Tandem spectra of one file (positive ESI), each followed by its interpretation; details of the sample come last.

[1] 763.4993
125.096; 100.00 = C8H13O+
107.086; 78.08 = C8H11+
149.096; 66.11 = C10H13O+
153.091; 37.87 = C9H13O2+
126.099; 36.25
123.081; 34.94 = C8H11O+
150.100; 28.81
135.081; 25.44 = C9H11O+
109.065; 22.03 = C7H9O+
108.089; 21.64
Annotation?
Ion formula probably C43H71O11+. It comes off at 14.2 min.

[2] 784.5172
125.096; 100.00 = C8H13O+
107.086; 81.54 = C8H11+
149.096; 69.09 = C10H13O+
153.091; 46.90 = C9H13O2+
123.081; 40.21 = C8H11O+
185.117; 31.15 = C10H17O3+
135.080; 22.29 = C9H11O+
167.107; 19.25 = C10H15O2+
247.169; 17.79 = C16H23O2+
95.086; 16.87 = C7H11+
What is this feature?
Tentatively COC1CC(CC2CCC(C)C(C(C)C(=O)O)O2)OC2(OC(C)(C3CCC(C)(C4OC(C5OC(O)(COC(C)=O)C(C)CC5C)CC4C)O3)CC2C)C1C or a related isomer (C42H70O12, [M+NH4]+). It comes off at 14.7 min.
Structure candidates for C42H70O12 [M+NH4]+, most likely first: COC1CC(CC2CCC(C)C(C(C)C(=O)O)O2)OC2(OC(C)(C3CCC(C)(C4OC(C5OC(O)(COC(C)=O)C(C)CC5C)CC4C)O3)CC2C)C1C, p=0.34; not listed, p=0.66

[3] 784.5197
125.096; 100.00 = C8H13O+
107.086; 69.82 = C8H11+
149.096; 69.09 = C10H13O+
153.091; 38.99 = C9H13O2+
123.081; 33.01 = C8H11O+
135.080; 18.86 = C9H11O+
639.425; 18.51 = C39H59O7+
657.436; 17.98 = C39H61O8+
109.065; 17.05 = C7H9O+
247.169; 16.02 = C16H23O2+
What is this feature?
Tentatively COC1CC(CC2CCC(C)C(C(C)C(=O)O)O2)OC2(OC(C)(C3CCC(C)(C4OC(C5OC(O)(COC(C)=O)C(C)CC5C)CC4C)O3)CC2C)C1C or a related isomer (C42H70O12, [M+NH4]+). It comes off at 14.7 min.
Structure candidates for C42H70O12 [M+NH4]+, most likely first: COC1CC(CC2CCC(C)C(C(C)C(=O)O)O2)OC2(OC(C)(C3CCC(C)(C4OC(C5OC(O)(COC(C)=O)C(C)CC5C)CC4C)O3)CC2C)C1C, p=0.34; not listed, p=0.66

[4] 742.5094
125.096; 100.00 = C8H13O+
107.086; 83.79 = C8H11+
149.096; 79.10 = C10H13O+
153.091; 52.93 = C9H13O2+
657.436; 51.86 = C39H61O8+ (CH11NO3 lost)
123.081; 46.12 = C8H11O+
167.107; 35.21 = C10H15O2+
675.447; 28.47 = C39H63O9+ (CH9NO2 lost)
742.509; 25.49 = C40H72NO11+ (precursor)
109.101; 24.71 = C8H13+
Which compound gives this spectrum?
Tentatively Nigericin, COC1CC(CC2CCC(C)C(C(C)C(=O)O)O2)OC2(OC(C)(C3CCC(C)(C4OC(C5OC(O)(CO)C(C)CC5C)CC4C)O3)CC2C)C1C (C40H68O11, [M+NH4]+). It comes off at 14.4 min.
Structure candidates for C40H68O11 [M+NH4]+, most likely first: Nigericin, COC1CC(CC2CCC(C)C(C(C)C(=O)O)O2)OC2(OC(C)(C3CCC(C)(C4OC(C5OC(O)(CO)C(C)CC5C)CC4C)O3)CC2C)C1C, p=0.53; Abierixin, COC1CC(CC(O)CCC(C)C=C(C)C(=O)O)OC2(OC(C)(C3CCC(C)(C4OC(C5OC(O)(CO)C(C)CC5C)CC4C)O3)CC2C)C1C, p=0.12; CC1CC(C)C(O)(CO)OC1C1CC(C)C(C2(C)CCC(C3(C)CC(C)C4(OC(CC5CCC(C)C(C(C)C(=O)O)O5)CC(CO)C4C)O3)O2)O1, p=0.04; not listed, p=0.31

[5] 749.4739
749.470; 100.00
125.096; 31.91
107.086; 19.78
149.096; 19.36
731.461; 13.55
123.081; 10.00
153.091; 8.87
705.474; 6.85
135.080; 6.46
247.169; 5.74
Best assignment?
Tentative formulas, best first: C44H65N2O8+, score 0.74. The first would be C44H64N2O8 as [M+H]+. Assuming C44H65N2O8+: main product ions: 153.091 C9H13O2+, 149.096 C10H13O+, 135.080 C9H11O+, 125.096 C8H13O+, 123.081 C8H11O+, 107.086 C8H11+. It comes off at 14.2 min.

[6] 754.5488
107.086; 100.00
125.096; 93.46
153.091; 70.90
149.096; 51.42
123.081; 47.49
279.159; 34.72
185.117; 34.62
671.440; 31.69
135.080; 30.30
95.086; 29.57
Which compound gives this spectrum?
Low-mass fragments fit 149.096 C10H13O+, 135.080 C9H11O+, 125.096 C8H13O+, 123.081 C8H11O+, 107.086 C8H11+, 95.086 C7H11+. It comes off at 14.5 min.

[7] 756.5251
125.096; 100.00 = C8H13O+
107.086; 82.37 = C8H11+
149.096; 73.88 = C10H13O+
657.436; 53.61 = C39H61O8+ (C2H13NO3 lost)
153.091; 45.73 = C9H13O2+
123.081; 44.26 = C8H11O+
167.107; 37.11 = C10H15O2+
675.446; 25.71 = C39H63O9+ (C2H11NO2 lost)
265.180; 22.49 = C16H25O3+
461.326; 20.87 = C28H45O5+
Best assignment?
Tentatively COCC1(O)OC(C2CC(C)C(C3(C)CCC(C4(C)CC(C)C5(OC(CC6CCC(C)C(C(C)C(=O)O)O6)CC(OC)C5C)O4)O3)O2)C(C)CC1C or a related isomer (C41H70O11, [M+NH4]+). It comes off at 15.1 min.

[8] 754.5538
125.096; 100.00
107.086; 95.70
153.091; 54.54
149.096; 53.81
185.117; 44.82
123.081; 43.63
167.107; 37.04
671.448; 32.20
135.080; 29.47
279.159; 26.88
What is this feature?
Low-mass fragments fit 149.096 C10H13O+, 135.080 C9H11O+, 125.096 C8H13O+, 123.081 C8H11O+, 107.086 C8H11+. It comes off at 14.9 min.

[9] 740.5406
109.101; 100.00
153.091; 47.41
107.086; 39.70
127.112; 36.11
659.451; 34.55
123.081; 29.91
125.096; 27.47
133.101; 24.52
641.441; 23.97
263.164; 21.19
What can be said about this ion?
Low-mass fragments fit 133.101 C10H13+, 127.112 C8H15O+, 125.096 C8H13O+, 123.081 C8H11O+, 109.101 C8H13+, 107.086 C8H11+. It comes off at 15.1 min.

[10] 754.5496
125.096; 100.00 = C8H13O+
107.086; 95.70 = C8H11+
149.096; 59.33 = C10H13O+
153.091; 58.89 = C9H13O2+
123.081; 45.39 = C8H11O+
279.159; 39.26 = C16H23O4+
135.081; 34.38 = C9H11O+
109.101; 33.13 = C8H13+
167.107; 32.52 = C10H15O2+
95.086; 31.37 = C7H11+
What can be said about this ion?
Likely formula C42H72O10 ([M+NH4]+, ion C42H76NO10+). It comes off at 14.5 min.
Structure candidates for C42H72O10 [M+NH4]+, most likely first: CCC(C(=O)O)C1CCC(C)C(C(C)C(O)C(C)C(=O)C(CC)C2OC3(CCCC4(CCC(C)(C5CCC(O)(CC)C(C)O5)O4)O3)C(C)CC2C)O1, p=0.06; CCC(C=O)C1CCC(C)C(C(C)C(O)C(C)C(=O)C(CC)C2OC3(CCC(O)C4(CCC(C)(C5CCC(O)(CC)C(C)O5)O4)O3)C(C)CC2C)O1, p=0.06; not listed, p=0.88

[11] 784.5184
125.096; 100.00 = C8H13O+
107.086; 75.49 = C8H11+
149.096; 70.26 = C10H13O+
153.091; 41.24 = C9H13O2+
123.081; 33.28 = C8H11O+
135.081; 21.73 = C9H11O+
109.065; 19.34 = C7H9O+
185.117; 18.49 = C10H17O3+
247.169; 17.85 = C16H23O2+
657.436; 17.49 = C39H61O8+
Identity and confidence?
Tentatively COC1CC(CC2CCC(C)C(C(C)C(=O)O)O2)OC2(OC(C)(C3CCC(C)(C4OC(C5OC(O)(COC(C)=O)C(C)CC5C)CC4C)O3)CC2C)C1C or a related isomer (C42H70O12, [M+NH4]+). It comes off at 14.7 min.
Structure candidates for C42H70O12 [M+NH4]+, most likely first: COC1CC(CC2CCC(C)C(C(C)C(=O)O)O2)OC2(OC(C)(C3CCC(C)(C4OC(C5OC(O)(COC(C)=O)C(C)CC5C)CC4C)O3)CC2C)C1C, p=0.34; not listed, p=0.66

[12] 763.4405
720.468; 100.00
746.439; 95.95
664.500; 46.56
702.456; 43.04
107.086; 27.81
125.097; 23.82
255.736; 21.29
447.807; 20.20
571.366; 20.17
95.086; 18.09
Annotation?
Ion formula probably C40H68KO11+. This ion alone may not settle the call. Some main peaks are unassigned, so the spectrum may be mixed. It comes off at 15.0 min.

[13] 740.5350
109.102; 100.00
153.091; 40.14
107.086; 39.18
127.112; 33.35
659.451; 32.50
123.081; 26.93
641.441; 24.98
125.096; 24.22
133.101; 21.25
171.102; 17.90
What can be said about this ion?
Tentative formulas, best first: C47H70N3O4+, score 0.14. Low-mass fragments fit 171.102 C9H15O3+, 133.101 C10H13+, 127.112 C8H15O+, 125.096 C8H13O+, 123.081 C8H11O+, 109.102 C8H13+, 107.086 C8H11+. It comes off at 15.1 min.

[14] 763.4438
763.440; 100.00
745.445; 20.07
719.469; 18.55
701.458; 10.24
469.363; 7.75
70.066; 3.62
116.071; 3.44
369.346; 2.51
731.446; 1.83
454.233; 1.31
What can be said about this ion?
Low-mass fragments fit 116.071 C5H10NO2+, 70.066 C4H8N+. It comes off at 15.0 min.

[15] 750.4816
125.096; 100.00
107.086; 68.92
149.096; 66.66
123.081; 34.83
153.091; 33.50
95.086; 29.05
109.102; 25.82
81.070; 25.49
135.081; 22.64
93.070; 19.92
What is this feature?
Tentative formulas, best first: C38H72NO11S+, score 0.18. Low-mass fragments fit 149.096 C10H13O+, 135.081 C9H11O+, 125.096 C8H13O+, 123.081 C8H11O+, 109.102 C8H13+, 107.086 C8H11+, 95.086 C7H11+, 93.070 C7H9+. It comes off at 14.2 min.

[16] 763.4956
125.096; 100.00 = C8H13O+
149.096; 75.17 = C10H13O+
745.448; 71.74
107.086; 67.05 = C8H11+
123.081; 37.23 = C8H11O+
701.454; 36.30
237.110; 32.76
719.471; 29.36
153.091; 29.24 = C9H13O2+
251.125; 18.57
What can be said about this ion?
Ion formula probably C43H71O11+. It comes off at 14.3 min.

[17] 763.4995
125.096; 100.00 = C8H13O+
149.096; 85.16 = C10H13O+
107.086; 72.31 = C8H11+
126.100; 45.21
150.100; 36.43
123.080; 34.03 = C8H11O+
153.091; 32.79 = C9H13O2+
108.089; 29.42
95.086; 25.95 = C7H11+
109.102; 25.24 = C8H13+
Identity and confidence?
Ion formula probably C43H71O11+. It comes off at 14.2 min.

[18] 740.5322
109.101; 100.00 = C8H13+
107.086; 71.09 = C8H11+
153.091; 59.42 = C9H13O2+
185.117; 53.32 = C10H17O3+
127.112; 41.24 = C8H15O+
125.096; 35.64 = C8H13O+
673.467; 27.17 = C40H65O8+ (CH9NO2 lost)
123.081; 27.00 = C8H11O+
133.101; 22.42 = C10H13+
135.081; 19.68 = C9H11O+
What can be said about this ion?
Tentatively Nigericin, (28S)-, COC1CC(CC2CCC(C)C(C(C)C(C)=O)O2)OC2(OC(C)(C3CCC(C)(C4OC(C5OC(O)(CO)C(C)CC5C)CC4C)O3)CC2C)C1C or a related isomer (C41H70O10, [M+NH4]+). It comes off at 14.3 min.
Structure candidates for C41H70O10 [M+NH4]+, most likely first: Nigericin, (28S)-, COC1CC(CC2CCC(C)C(C(C)C(C)=O)O2)OC2(OC(C)(C3CCC(C)(C4OC(C5OC(O)(CO)C(C)CC5C)CC4C)O3)CC2C)C1C, p=0.07; Grisorixin methyl ester, COC(=O)C(C)C1OC(CC2CC(OC)C(C)C3(O2)OC(C)(C2CCC(C)(C4OC(C5OC(C)(O)C(C)CC5C)CC4C)O2)CC3C)CCC1C, p=0.05; not listed, p=0.88

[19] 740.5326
109.101; 100.00 = C8H13+
107.086; 36.11 = C8H11+
153.091; 34.52 = C9H13O2+
127.112; 33.86 = C8H15O+
659.451; 33.15 = C39H63O8+ (C2H11NO2 lost)
641.441; 24.07 = C39H61O7+ (C2H13NO3 lost)
125.096; 23.02 = C8H13O+
123.081; 22.50 = C8H11O+
133.101; 21.57 = C10H13+
135.080; 15.19 = C9H11O+
Which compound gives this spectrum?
Likely formula C41H70O10 ([M+NH4]+, ion C41H74NO10+). It comes off at 15.1 min.

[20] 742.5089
125.096; 100.00 = C8H13O+
107.086; 76.51 = C8H11+
149.096; 71.53 = C10H13O+
153.091; 49.71 = C9H13O2+
657.436; 47.56 = C39H61O8+ (CH11NO3 lost)
123.081; 47.17 = C8H11O+
109.102; 32.91 = C8H13+
167.107; 31.67 = C10H15O2+
675.446; 25.05 = C39H63O9+ (CH9NO2 lost)
742.510; 24.41 = C40H72NO11+ (precursor)
Which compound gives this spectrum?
Tentatively Nigericin, COC1CC(CC2CCC(C)C(C(C)C(=O)O)O2)OC2(OC(C)(C3CCC(C)(C4OC(C5OC(O)(CO)C(C)CC5C)CC4C)O3)CC2C)C1C (C40H68O11, [M+NH4]+). It comes off at 15.1 min.
Structure candidates for C40H68O11 [M+NH4]+, most likely first: Nigericin, COC1CC(CC2CCC(C)C(C(C)C(=O)O)O2)OC2(OC(C)(C3CCC(C)(C4OC(C5OC(O)(CO)C(C)CC5C)CC4C)O3)CC2C)C1C, p=0.53; Abierixin, COC1CC(CC(O)CCC(C)C=C(C)C(=O)O)OC2(OC(C)(C3CCC(C)(C4OC(C5OC(O)(CO)C(C)CC5C)CC4C)O3)CC2C)C1C, p=0.12; CC1CC(C)C(O)(CO)OC1C1CC(C)C(C2(C)CCC(C3(C)CC(C)C4(OC(CC5CCC(C)C(C(C)C(=O)O)O5)CC(CO)C4C)O3)O2)O1, p=0.04; not listed, p=0.31

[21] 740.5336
109.101; 100.00 = C8H13+
153.091; 37.13 = C9H13O2+
107.086; 36.13 = C8H11+
127.112; 34.20 = C8H15O+
659.451; 32.96 = C39H63O8+ (C2H11NO2 lost)
641.441; 23.39 = C39H61O7+ (C2H13NO3 lost)
125.096; 23.00 = C8H13O+
123.081; 22.55 = C8H11O+
133.101; 21.56 = C10H13+
171.101; 16.22 = C9H15O3+
Which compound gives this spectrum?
Likely formula C41H70O10 ([M+NH4]+, ion C41H74NO10+). It comes off at 15.1 min.

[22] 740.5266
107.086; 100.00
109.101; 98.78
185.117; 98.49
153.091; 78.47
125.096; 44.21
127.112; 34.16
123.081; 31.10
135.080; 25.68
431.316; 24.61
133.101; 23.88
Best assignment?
Low-mass fragments fit 135.080 C9H11O+, 133.101 C10H13+, 127.112 C8H15O+, 125.096 C8H13O+, 123.081 C8H11O+, 109.101 C8H13+, 107.086 C8H11+. It comes off at 14.9 min.

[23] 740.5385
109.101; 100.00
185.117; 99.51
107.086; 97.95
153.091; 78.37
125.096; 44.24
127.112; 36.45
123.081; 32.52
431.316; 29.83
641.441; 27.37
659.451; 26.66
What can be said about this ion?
Low-mass fragments fit 127.112 C8H15O+, 125.096 C8H13O+, 123.081 C8H11O+, 109.101 C8H13+, 107.086 C8H11+. It comes off at 14.9 min.

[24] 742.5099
125.096; 100.00 = C8H13O+
107.086; 77.69 = C8H11+
149.096; 74.90 = C10H13O+
657.436; 55.86 = C39H61O8+ (CH11NO3 lost)
153.091; 46.85 = C9H13O2+
123.081; 44.24 = C8H11O+
167.107; 34.08 = C10H15O2+
675.446; 29.86 = C39H63O9+ (CH9NO2 lost)
742.511; 27.61 = C40H72NO11+ (precursor)
461.326; 24.52 = C28H45O5+
Annotation?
Tentatively Nigericin, COC1CC(CC2CCC(C)C(C(C)C(=O)O)O2)OC2(OC(C)(C3CCC(C)(C4OC(C5OC(O)(CO)C(C)CC5C)CC4C)O3)CC2C)C1C (C40H68O11, [M+NH4]+). It comes off at 15.0 min.
Structure candidates for C40H68O11 [M+NH4]+, most likely first: Nigericin, COC1CC(CC2CCC(C)C(C(C)C(=O)O)O2)OC2(OC(C)(C3CCC(C)(C4OC(C5OC(O)(CO)C(C)CC5C)CC4C)O3)CC2C)C1C, p=0.53; Abierixin, COC1CC(CC(O)CCC(C)C=C(C)C(=O)O)OC2(OC(C)(C3CCC(C)(C4OC(C5OC(O)(CO)C(C)CC5C)CC4C)O3)CC2C)C1C, p=0.12; CC1CC(C)C(O)(CO)OC1C1CC(C)C(C2(C)CCC(C3(C)CC(C)C4(OC(CC5CCC(C)C(C(C)C(=O)O)O5)CC(CO)C4C)O3)O2)O1, p=0.04; not listed, p=0.31

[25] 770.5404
107.086; 100.00 = C8H11+
125.096; 92.97 = C8H13O+
149.096; 65.48 = C10H13O+
153.091; 52.98 = C9H13O2+
185.117; 47.90 = C10H17O3+
167.107; 37.23 = C10H15O2+
123.081; 36.47 = C8H11O+
657.436; 23.43 = C39H61O8+
461.326; 22.41 = C28H45O5+
135.080; 21.02 = C9H11O+
Identity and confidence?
Likely formula C42H72O11 ([M+NH4]+, ion C42H76NO11+). It comes off at 15.3 min.

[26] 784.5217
125.096; 100.00 = C8H13O+
149.096; 68.46 = C10H13O+
107.086; 65.38 = C8H11+
153.091; 39.23 = C9H13O2+
123.081; 33.98 = C8H11O+
657.436; 27.95 = C39H61O8+
135.081; 20.19 = C9H11O+
167.107; 17.77 = C10H15O2+
171.102; 17.44 = C9H15O3+
247.169; 16.83 = C16H23O2+
Identity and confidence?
Tentatively COC1CC(CC2CCC(C)C(C(C)C(=O)O)O2)OC2(OC(C)(C3CCC(C)(C4OC(C5OC(O)(COC(C)=O)C(C)CC5C)CC4C)O3)CC2C)C1C or a related isomer (C42H70O12, [M+NH4]+). It comes off at 15.2 min.
Structure candidates for C42H70O12 [M+NH4]+, most likely first: COC1CC(CC2CCC(C)C(C(C)C(=O)O)O2)OC2(OC(C)(C3CCC(C)(C4OC(C5OC(O)(COC(C)=O)C(C)CC5C)CC4C)O3)CC2C)C1C, p=0.34; not listed, p=0.66

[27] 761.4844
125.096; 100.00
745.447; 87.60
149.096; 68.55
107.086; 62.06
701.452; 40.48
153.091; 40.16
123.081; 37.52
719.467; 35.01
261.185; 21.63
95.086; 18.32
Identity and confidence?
Low-mass fragments fit 153.091 C9H13O2+, 149.096 C10H13O+, 125.096 C8H13O+, 107.086 C8H11+, 95.086 C7H11+. It comes off at 14.4 min.

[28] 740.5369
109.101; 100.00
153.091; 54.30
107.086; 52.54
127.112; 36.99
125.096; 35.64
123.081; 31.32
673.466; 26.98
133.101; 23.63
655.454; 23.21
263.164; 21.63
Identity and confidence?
Low-mass fragments fit 133.101 C10H13+, 127.112 C8H15O+, 125.096 C8H13O+, 123.081 C8H11O+, 109.101 C8H13+, 107.086 C8H11+. It comes off at 14.4 min.

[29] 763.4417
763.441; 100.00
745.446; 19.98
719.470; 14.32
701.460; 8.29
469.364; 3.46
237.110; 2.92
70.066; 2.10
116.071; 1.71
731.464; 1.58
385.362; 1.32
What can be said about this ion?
Low-mass fragments fit 116.071 C5H10NO2+, 70.066 C4H8N+. It comes off at 14.9 min.

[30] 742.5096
125.096; 100.00 = C8H13O+
107.086; 77.05 = C8H11+
149.096; 76.90 = C10H13O+
657.436; 55.76 = C39H61O8+ (CH11NO3 lost)
153.091; 47.34 = C9H13O2+
123.081; 46.41 = C8H11O+
167.107; 35.25 = C10H15O2+
675.446; 26.81 = C39H63O9+ (CH9NO2 lost)
742.509; 26.22 = C40H72NO11+ (precursor)
461.326; 23.66 = C28H45O5+
Identity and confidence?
Tentatively Nigericin, COC1CC(CC2CCC(C)C(C(C)C(=O)O)O2)OC2(OC(C)(C3CCC(C)(C4OC(C5OC(O)(CO)C(C)CC5C)CC4C)O3)CC2C)C1C (C40H68O11, [M+NH4]+). It comes off at 15.3 min.
Structure candidates for C40H68O11 [M+NH4]+, most likely first: Nigericin, COC1CC(CC2CCC(C)C(C(C)C(=O)O)O2)OC2(OC(C)(C3CCC(C)(C4OC(C5OC(O)(CO)C(C)CC5C)CC4C)O3)CC2C)C1C, p=0.53; Abierixin, COC1CC(CC(O)CCC(C)C=C(C)C(=O)O)OC2(OC(C)(C3CCC(C)(C4OC(C5OC(O)(CO)C(C)CC5C)CC4C)O3)CC2C)C1C, p=0.12; CC1CC(C)C(O)(CO)OC1C1CC(C)C(C2(C)CCC(C3(C)CC(C)C4(OC(CC5CCC(C)C(C(C)C(=O)O)O5)CC(CO)C4C)O3)O2)O1, p=0.04; not listed, p=0.31

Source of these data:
MS platform: Q Exactive
Study design: Streptomyces sp. 11-1-2, a potato scab pathogen, was cultured on two nutrient-rich agar media to profile its specialized metabolites, including the phytotoxins nigericin and geldanamycin. Extracts from strain cultures were compared with medium-only controls.
Preparation in this study: Agar plate cultures extracted with ethyl acetate, dried, redissolved in methanol; Vanquish UHPLC, C18 column, water/acetonitrile with formic acid gradient, Q Exactive Orbitrap, mixed polarity mode.
Medium: modified maltose-yeast extract-malt extract agar
Run type: medium control
Project: Metabolomics of plant pathogen Streptomyces sp. 11-1-2
MassIVE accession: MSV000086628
